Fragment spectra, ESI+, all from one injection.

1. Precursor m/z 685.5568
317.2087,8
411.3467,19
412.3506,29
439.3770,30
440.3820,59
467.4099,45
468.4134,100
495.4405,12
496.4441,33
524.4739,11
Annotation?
Tentative composition C45H74NaO3+. Another ion of the same compound would help confirm this. Much of the strong signal is not assigned to this ion. Retention 9.1 min.

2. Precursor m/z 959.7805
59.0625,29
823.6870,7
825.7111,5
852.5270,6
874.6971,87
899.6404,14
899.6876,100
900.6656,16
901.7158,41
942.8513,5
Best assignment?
Tentative composition C61H103N2O6+. Another ion of the same compound would help confirm this. Retention 9.9 min.

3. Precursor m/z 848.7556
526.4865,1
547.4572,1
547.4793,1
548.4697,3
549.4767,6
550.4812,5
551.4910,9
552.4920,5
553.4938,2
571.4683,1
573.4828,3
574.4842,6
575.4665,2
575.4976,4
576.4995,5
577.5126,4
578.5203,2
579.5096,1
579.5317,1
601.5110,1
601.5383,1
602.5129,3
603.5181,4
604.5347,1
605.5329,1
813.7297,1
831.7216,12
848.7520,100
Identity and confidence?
Tentative composition C53H100NO6+. What was isolated is the M+2 isotope of that ion. Confidence 0.68. Retention 10.0 min.

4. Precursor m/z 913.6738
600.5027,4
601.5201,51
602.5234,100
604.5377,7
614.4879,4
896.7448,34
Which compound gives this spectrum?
Tentative composition C57H94KO6+. Retention 9.8 min.
Peak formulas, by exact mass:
- m/z 602.5234 C39H70O4+•
- m/z 601.5201 C39H69O4+

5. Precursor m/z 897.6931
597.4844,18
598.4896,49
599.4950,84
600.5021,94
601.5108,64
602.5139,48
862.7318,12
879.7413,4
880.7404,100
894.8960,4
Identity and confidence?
Ion formula C57H94NaO6+; adduct and structure open. Another ion of the same compound would help confirm this. Retention 9.8 min.

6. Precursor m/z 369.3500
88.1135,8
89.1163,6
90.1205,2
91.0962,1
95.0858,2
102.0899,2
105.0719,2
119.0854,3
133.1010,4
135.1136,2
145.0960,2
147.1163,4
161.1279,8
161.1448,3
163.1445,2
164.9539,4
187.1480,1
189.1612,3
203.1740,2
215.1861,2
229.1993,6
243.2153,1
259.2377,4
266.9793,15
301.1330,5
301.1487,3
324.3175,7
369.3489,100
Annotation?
Tentative composition C27H45+. This scan alone may not settle the call. Retention 8.2 min.

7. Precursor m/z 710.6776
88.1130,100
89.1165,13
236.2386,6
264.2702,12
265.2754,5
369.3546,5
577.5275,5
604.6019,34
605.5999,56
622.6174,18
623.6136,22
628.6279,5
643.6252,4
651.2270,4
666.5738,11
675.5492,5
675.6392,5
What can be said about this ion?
Candidate ion formulas, none certain: C48H88NO2+ (score 0.26, explains 53%). Fragments with one fitting formula: 88.1130 C5H14N+. Retention 8.5 min.

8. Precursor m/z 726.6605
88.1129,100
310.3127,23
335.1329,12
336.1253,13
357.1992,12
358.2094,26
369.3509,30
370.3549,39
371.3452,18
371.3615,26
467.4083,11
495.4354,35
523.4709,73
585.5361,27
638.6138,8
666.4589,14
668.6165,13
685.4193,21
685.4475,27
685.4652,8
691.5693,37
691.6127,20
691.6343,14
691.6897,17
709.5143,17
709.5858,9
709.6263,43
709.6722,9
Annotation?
Tentative composition C44H88NO6+. This scan alone may not settle the call. Retention 8.7 min.

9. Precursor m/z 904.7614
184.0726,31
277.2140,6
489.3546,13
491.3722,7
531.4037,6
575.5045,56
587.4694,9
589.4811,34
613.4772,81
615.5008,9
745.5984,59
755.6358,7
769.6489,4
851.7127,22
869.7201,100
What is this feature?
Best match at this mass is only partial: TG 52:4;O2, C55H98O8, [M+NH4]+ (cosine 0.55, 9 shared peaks). Precursor loses H2O + NH3 to 869.7201. Retention 8.5 min.

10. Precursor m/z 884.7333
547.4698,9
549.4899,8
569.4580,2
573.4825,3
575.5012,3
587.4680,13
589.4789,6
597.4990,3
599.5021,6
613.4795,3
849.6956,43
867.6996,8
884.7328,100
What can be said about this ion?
Tentative composition C55H98NO7+. Retention 8.8 min.
Peak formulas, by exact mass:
- m/z 884.7328 C55H98NO7+ (precursor)
- m/z 849.6956 C55H93O6+ loss of H2O + NH3
- m/z 613.4795 C39H65O5+
- m/z 599.5021 C39H67O4+
- m/z 589.4789 C37H65O5+
- m/z 587.4680 C37H63O5+
- m/z 575.5012 C37H67O4+
- m/z 569.4580 C37H61O4+
- m/z 547.4698 C35H63O4+

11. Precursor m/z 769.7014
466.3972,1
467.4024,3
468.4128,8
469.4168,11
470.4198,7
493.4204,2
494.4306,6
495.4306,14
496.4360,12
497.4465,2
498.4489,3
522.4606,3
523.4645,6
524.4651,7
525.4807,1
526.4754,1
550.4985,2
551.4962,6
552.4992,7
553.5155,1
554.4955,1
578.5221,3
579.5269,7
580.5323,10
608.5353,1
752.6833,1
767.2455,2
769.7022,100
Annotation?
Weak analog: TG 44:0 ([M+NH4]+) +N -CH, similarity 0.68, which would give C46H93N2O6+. Retention 9.8 min.

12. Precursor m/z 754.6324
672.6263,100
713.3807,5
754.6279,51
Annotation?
Candidate ion formulas, none certain: C43H84N3O7+ (score 0.08, explains 69%). Retention 8.9 min.

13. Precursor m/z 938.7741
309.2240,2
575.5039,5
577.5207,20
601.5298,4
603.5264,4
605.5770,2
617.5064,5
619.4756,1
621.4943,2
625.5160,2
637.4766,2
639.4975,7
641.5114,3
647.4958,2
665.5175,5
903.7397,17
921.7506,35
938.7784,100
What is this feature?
Tentative composition C59H104NO7+. Likely class: Glycerolipids. Confidence 0.89. Retention 9.4 min.
Peak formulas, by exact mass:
- m/z 938.7784 C59H104NO7+ (precursor)
- m/z 921.7506 C59H101O7+ loss of NH3
- m/z 903.7397 C59H99O6+ loss of H2O + NH3
- m/z 665.5175 C43H69O5+
- m/z 641.5114 C41H69O5+
- m/z 639.4975 C41H67O5+
- m/z 625.5160 C41H69O4+
- m/z 601.5298 C43H69O+
- m/z 575.5039 C37H67O4+

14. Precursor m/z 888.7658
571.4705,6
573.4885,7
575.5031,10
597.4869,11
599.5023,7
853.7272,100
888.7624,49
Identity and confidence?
C55H102NO7+; most likely C55H98O7 as [M+NH4]+. No structure assigned. Likely class: Glycerolipids. Confidence 0.99. Retention 8.9 min.
Peak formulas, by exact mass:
- m/z 888.7624 C55H102NO7+ (precursor)
- m/z 853.7272 C55H97O6+ loss of H2O + NH3
- m/z 599.5023 C39H67O4+
- m/z 575.5031 C37H67O4+
- m/z 573.4885 C37H65O4+
- m/z 571.4705 C37H63O4+

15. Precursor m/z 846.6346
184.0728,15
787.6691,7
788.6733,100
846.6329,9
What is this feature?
Tentative composition C48H90NNaO7P+. This scan alone may not settle the call. Much of the strong signal is not assigned to this ion. Retention 7.5 min.

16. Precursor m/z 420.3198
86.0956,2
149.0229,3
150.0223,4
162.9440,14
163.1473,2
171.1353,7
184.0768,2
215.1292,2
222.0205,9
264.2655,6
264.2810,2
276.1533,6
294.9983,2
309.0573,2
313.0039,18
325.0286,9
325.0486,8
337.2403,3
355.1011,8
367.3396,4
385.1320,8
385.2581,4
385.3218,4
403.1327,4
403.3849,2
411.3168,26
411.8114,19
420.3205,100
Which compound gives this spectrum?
Fragments with one fitting formula: 163.1473 C12H19+, 86.0956 C5H12N+. Retention 7.9 min.

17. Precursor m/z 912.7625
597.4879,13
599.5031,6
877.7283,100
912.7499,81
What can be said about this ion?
Tentative composition C57H102NO7+. Retention 8.8 min.
Peak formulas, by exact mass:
- m/z 877.7283 C57H97O6+ loss of H2O + NH3
- m/z 599.5031 C39H67O4+
- m/z 597.4879 C39H65O4+

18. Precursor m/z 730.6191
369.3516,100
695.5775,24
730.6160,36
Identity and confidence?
Likely the lipid CE 22:6;O (C49H76O3, [M+NH4]+). Confidence 0.85. Retention 9.2 min.
Peak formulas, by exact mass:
- m/z 730.6160 C49H80NO3+ (precursor)
- m/z 695.5775 C49H75O2+ loss of H2O + NH3
- m/z 369.3516 C27H45+

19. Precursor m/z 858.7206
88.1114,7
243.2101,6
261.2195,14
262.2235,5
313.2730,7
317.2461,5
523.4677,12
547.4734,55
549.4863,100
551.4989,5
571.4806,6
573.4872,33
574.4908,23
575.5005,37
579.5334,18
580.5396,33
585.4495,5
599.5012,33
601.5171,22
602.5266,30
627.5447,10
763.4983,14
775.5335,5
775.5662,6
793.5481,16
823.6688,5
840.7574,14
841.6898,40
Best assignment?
Tentative composition C53H96NO7+. Confidence 0.70. Retention 9.5 min.
Peak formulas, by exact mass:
- m/z 841.6898 C53H93O7+ loss of NH3
- m/z 602.5266 C39H70O4+•
- m/z 601.5171 C39H69O4+
- m/z 599.5012 C39H67O4+
- m/z 585.4495 C37H61O5+
- m/z 579.5334 C37H71O4+
- m/z 575.5005 C37H67O4+
- m/z 574.4908 C37H66O4+•
- m/z 573.4872 C37H65O4+
- m/z 551.4989 C35H67O4+
- m/z 549.4863 C35H65O4+
- m/z 547.4734 C35H63O4+
- m/z 523.4677 C33H63O4+
- m/z 317.2461 C21H33O2+
- m/z 313.2730 C19H37O3+
- m/z 261.2195 C18H29O+
- m/z 243.2101 C18H27+

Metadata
Method: QTOF positive mode
Run type: pooled QC
Data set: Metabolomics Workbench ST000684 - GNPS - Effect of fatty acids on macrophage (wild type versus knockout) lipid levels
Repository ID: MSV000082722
